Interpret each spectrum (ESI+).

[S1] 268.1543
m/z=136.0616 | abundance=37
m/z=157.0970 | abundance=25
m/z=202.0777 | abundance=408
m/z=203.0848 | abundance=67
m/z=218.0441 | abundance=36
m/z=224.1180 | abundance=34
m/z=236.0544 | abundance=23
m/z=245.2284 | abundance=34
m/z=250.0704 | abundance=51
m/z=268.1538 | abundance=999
Best ion formula, uncertain: C14H22NO4+. This ion alone may not settle the call. Retention time: 106 s.

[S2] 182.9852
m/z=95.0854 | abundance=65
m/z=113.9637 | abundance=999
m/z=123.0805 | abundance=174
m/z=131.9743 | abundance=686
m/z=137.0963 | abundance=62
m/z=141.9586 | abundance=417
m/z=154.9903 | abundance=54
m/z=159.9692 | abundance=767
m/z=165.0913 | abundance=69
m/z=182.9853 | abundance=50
Likely inorganic or metal-containing ion. This scan alone may not settle the call. Confidence 0.78. Retention time: 106 s.

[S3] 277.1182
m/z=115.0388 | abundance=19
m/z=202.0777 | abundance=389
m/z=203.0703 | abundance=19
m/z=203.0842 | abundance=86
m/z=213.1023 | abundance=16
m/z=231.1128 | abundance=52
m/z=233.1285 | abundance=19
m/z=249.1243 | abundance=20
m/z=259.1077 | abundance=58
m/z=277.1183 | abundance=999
Best ion formula, uncertain: C14H17N2O4+. Retention time: 106 s.

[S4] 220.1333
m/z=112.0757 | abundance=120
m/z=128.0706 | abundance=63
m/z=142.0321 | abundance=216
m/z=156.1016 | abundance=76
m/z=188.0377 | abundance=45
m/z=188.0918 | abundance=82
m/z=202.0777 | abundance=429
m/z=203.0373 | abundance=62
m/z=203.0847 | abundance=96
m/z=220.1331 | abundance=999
Best ion formula, uncertain: C13H18NO2+. Retention time: 107 s.

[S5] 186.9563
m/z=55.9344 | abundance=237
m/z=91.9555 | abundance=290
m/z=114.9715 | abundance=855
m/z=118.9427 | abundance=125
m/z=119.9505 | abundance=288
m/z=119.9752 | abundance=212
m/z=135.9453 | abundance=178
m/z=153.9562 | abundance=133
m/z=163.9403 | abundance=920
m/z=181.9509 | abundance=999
Likely inorganic or metal-containing ion. Confidence 0.80. Retention time: 107 s.

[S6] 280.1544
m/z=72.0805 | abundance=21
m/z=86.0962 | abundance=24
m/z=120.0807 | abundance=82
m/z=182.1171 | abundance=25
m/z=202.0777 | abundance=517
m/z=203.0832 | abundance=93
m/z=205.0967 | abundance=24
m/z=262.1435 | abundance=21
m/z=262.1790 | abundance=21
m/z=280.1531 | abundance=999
Best ion formula, uncertain: C15H22NO4+. This spectrum alone may not be enough to confirm it. Retention time: 109 s.

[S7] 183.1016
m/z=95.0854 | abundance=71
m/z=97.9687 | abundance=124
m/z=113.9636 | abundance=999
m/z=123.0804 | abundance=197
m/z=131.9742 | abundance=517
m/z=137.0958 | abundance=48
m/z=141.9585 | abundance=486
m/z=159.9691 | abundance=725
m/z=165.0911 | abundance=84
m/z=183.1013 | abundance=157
Likely inorganic or metal-containing ion. This scan alone may not settle the call. Confidence 0.78. Retention time: 109 s.

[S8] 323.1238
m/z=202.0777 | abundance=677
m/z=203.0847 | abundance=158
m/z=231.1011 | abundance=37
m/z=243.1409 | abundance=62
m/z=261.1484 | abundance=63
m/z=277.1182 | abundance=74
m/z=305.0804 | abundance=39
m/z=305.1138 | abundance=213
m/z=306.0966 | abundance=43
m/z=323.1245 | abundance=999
Best ion formula, uncertain: C15H19N2O6+. This spectrum alone may not be enough to confirm it. Retention time: 110 s.

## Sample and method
Listed for the study as a whole: Synechococcus, environmental samples
MS platform: Orbitrap Exploris 480
Sample: method: Pos mode, MS2, Orbitrap Exploris 480, C18; material: marine DOM extract only
Study: DOM Interlab Ring Trial LCMS - Lab 26
Keywords: LCMS, DOM, Algal, Interlab
Accession: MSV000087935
